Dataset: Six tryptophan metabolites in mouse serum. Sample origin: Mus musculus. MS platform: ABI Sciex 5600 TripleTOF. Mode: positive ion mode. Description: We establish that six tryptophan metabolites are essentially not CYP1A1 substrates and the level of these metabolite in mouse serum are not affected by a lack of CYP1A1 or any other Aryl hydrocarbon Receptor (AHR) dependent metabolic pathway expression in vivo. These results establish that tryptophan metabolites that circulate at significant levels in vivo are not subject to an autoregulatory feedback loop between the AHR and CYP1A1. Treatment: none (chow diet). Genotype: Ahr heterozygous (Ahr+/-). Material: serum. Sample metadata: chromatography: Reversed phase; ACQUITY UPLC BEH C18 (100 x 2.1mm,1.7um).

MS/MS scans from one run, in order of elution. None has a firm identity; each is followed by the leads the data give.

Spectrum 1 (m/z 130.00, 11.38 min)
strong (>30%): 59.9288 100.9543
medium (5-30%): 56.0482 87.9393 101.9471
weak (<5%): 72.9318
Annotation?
Reads as inorganic or metal-containing ion.

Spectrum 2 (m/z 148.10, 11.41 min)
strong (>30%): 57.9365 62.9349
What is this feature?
Reads as inorganic or metal-containing ion. This scan alone may not settle the call.

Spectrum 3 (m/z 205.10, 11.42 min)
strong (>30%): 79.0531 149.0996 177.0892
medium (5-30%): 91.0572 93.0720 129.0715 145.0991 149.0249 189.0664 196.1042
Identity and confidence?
Reads as inorganic or metal-containing ion. This scan alone may not settle the call.

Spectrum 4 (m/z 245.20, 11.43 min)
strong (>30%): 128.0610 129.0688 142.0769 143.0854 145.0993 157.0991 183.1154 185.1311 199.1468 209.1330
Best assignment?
Reads as inorganic or metal-containing ion. This scan alone may not settle the call.

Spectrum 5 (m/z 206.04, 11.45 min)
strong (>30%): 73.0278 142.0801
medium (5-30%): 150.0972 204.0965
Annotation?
Reads as inorganic or metal-containing ion. This scan alone may not settle the call.

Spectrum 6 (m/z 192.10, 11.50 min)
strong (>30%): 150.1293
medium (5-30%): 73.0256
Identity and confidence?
Reads as inorganic or metal-containing ion. This scan alone may not settle the call.

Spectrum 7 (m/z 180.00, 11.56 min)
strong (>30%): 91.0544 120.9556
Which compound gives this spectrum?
Reads as inorganic or metal-containing ion. This scan alone may not settle the call.

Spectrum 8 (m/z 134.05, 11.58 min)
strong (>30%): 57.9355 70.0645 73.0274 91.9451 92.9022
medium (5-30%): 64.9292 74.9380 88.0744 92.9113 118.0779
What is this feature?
Reads as inorganic or metal-containing ion. This scan alone may not settle the call.

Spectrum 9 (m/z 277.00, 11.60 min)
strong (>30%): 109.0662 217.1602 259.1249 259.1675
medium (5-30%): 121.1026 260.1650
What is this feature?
Reads as inorganic or metal-containing ion. This scan alone may not settle the call.

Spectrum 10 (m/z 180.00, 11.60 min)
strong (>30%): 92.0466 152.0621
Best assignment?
Reads as inorganic or metal-containing ion. This scan alone may not settle the call.

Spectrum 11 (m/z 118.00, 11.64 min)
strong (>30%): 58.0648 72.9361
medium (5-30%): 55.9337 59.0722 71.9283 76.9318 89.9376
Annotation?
Reads as inorganic or metal-containing ion.

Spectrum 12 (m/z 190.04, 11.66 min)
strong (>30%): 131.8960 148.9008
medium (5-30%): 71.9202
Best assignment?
Reads as inorganic or metal-containing ion. This scan alone may not settle the call.

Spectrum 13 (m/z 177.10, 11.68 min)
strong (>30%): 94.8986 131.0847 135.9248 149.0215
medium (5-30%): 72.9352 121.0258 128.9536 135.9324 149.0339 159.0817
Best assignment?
Reads as inorganic or metal-containing ion. This scan alone may not settle the call.

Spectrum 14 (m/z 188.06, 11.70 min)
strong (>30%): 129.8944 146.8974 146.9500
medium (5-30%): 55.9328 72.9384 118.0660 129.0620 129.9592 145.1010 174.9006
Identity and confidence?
Reads as inorganic or metal-containing ion. The spectrum may be mixed.

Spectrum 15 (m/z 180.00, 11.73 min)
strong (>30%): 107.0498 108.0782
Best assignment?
Reads as inorganic or metal-containing ion. This scan alone may not settle the call.

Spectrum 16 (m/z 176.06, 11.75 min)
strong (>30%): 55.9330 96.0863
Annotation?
Reads as inorganic or metal-containing ion. This scan alone may not settle the call.

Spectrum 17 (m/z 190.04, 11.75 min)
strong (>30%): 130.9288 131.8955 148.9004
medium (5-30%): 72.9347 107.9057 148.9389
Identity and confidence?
Reads as inorganic or metal-containing ion.

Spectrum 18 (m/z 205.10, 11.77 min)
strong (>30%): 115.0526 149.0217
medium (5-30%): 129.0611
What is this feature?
Reads as inorganic or metal-containing ion. This scan alone may not settle the call.

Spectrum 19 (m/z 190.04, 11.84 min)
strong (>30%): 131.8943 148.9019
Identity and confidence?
Reads as inorganic or metal-containing ion. This scan alone may not settle the call.

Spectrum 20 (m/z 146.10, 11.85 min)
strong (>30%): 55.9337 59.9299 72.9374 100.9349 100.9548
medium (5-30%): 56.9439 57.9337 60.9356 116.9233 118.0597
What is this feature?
Reads as inorganic or metal-containing ion.

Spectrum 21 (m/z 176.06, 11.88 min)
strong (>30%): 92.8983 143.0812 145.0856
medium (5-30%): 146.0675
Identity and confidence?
Reads as inorganic or metal-containing ion. This scan alone may not settle the call.

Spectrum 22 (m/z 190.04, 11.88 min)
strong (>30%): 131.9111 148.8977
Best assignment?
Reads as inorganic or metal-containing ion. This scan alone may not settle the call.

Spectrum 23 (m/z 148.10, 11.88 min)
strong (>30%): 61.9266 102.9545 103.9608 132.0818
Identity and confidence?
Reads as inorganic or metal-containing ion. This scan alone may not settle the call.

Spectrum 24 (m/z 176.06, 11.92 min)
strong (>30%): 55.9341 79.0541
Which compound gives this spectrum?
Reads as inorganic or metal-containing ion. This scan alone may not settle the call.

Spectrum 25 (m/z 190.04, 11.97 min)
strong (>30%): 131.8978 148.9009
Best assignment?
Reads as inorganic or metal-containing ion. This scan alone may not settle the call.

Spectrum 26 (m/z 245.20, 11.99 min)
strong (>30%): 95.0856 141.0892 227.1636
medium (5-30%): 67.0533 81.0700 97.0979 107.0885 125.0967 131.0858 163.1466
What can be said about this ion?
Reads as inorganic or metal-containing ion. This scan alone may not settle the call.

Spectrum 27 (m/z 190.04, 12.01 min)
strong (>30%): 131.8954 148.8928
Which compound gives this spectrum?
Reads as inorganic or metal-containing ion. This scan alone may not settle the call.

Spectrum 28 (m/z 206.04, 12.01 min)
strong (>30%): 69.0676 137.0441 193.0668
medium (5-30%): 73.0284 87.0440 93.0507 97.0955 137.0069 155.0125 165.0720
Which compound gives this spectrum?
Unassigned.

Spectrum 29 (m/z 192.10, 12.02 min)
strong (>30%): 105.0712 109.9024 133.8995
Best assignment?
Reads as inorganic or metal-containing ion. This scan alone may not settle the call.

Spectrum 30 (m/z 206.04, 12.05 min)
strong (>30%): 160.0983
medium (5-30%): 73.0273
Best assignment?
Reads as inorganic or metal-containing ion. This scan alone may not settle the call.
